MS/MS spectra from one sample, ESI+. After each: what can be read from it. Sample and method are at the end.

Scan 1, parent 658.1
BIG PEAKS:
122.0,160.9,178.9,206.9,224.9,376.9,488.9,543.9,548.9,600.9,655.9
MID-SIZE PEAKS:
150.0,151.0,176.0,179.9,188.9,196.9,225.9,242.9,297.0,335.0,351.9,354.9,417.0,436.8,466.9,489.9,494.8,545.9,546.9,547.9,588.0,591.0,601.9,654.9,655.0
Reads as inorganic or metal-containing ion. (p = 0.80). Retention time: 12.1 min.

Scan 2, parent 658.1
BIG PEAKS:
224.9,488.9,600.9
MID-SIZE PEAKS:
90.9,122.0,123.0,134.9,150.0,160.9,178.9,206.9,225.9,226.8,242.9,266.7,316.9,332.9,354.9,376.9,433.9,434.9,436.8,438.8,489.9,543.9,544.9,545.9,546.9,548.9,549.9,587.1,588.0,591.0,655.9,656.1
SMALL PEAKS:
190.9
Reads as inorganic or metal-containing ion. (p = 0.80). Retention time: 12.1 min.

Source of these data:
Source: Cyanobacteria
Acquired on: maXis
Preparation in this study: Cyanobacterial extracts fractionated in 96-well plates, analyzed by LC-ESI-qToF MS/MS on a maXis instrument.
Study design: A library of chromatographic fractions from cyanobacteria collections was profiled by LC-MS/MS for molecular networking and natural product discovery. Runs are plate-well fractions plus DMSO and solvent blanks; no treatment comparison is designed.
Method: LC-ESI-qToF MS/MS, maXis
Study: Cyanobacteria
MassIVE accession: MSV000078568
